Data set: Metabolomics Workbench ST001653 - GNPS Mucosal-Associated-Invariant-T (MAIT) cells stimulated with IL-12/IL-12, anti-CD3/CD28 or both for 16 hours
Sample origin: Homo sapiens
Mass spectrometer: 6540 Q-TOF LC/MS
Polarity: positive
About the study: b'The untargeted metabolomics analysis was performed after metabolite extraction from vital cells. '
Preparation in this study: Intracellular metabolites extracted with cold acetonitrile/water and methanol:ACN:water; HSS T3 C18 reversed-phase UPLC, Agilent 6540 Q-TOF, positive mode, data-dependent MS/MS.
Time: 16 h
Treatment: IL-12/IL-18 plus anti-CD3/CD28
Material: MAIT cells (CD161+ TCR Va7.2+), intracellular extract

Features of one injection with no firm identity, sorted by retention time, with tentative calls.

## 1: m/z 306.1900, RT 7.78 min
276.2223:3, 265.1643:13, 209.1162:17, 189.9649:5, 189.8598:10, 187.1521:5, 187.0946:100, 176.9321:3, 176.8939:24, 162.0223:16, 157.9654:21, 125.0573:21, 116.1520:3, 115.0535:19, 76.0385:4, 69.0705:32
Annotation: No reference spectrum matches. No confident formula. Low-mass fragments fit 69.0705 C5H9+.

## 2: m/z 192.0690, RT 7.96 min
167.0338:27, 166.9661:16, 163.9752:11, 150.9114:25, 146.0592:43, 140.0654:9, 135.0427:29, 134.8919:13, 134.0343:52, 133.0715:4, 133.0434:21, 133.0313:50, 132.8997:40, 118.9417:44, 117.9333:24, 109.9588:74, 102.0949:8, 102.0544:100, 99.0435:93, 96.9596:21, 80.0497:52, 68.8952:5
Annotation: Likely formula C7H13NO3S ([M+H]+, ion C7H14NO3S+). Some main peaks are unassigned, so the spectrum may be mixed.

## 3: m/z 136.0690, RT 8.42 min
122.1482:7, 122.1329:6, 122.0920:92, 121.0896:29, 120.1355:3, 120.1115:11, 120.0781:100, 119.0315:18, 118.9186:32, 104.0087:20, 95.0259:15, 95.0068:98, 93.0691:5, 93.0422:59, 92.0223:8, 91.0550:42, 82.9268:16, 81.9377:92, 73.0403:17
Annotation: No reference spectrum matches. No confident formula.

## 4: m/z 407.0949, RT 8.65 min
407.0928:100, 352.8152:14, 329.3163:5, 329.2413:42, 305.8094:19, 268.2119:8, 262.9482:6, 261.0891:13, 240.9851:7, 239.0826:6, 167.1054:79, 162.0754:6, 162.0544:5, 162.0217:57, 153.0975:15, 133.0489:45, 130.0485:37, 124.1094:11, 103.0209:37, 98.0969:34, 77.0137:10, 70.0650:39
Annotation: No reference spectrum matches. No confident formula. Low-mass fragments fit 98.0969 C6H12N+, 70.0650 C4H8N+. Commonly read as 70.0650 (proline immonium), though other structures fit.

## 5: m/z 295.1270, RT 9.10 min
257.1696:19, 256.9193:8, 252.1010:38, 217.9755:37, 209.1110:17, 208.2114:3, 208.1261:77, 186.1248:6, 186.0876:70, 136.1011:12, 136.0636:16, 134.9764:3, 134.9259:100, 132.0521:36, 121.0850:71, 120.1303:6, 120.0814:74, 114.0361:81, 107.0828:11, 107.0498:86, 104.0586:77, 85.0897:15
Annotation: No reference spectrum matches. No confident formula. Low-mass fragments fit 121.0850 C5H13O3+, 120.0814 C8H10N+, 107.0498 C7H7O+. Commonly read as 120.0814 (phenylalanine immonium), though other structures fit.

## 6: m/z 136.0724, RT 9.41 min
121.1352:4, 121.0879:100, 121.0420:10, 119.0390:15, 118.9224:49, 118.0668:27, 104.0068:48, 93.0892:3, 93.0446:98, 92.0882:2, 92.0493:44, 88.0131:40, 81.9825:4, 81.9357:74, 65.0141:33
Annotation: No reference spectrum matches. No confident formula. Low-mass fragments fit 93.0446 C5H5N2+, 92.0493 C6H6N+.

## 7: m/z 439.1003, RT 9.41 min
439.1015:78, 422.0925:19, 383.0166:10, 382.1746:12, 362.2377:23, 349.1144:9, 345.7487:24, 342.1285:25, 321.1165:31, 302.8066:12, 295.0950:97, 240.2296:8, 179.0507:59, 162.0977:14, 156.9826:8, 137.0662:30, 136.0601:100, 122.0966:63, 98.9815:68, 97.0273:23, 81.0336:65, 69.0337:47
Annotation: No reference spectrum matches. No confident formula. Low-mass fragments fit 122.0966 C8H12N+, 81.0336 C5H5O+, 69.0337 C4H5O+.

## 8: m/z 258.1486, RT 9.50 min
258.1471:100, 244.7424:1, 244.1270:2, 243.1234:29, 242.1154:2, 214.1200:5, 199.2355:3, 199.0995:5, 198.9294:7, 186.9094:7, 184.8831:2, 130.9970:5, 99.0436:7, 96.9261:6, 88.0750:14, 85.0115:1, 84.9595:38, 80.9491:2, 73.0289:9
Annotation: Tentative composition C16H20NO2+. A better scan would help confirm this.
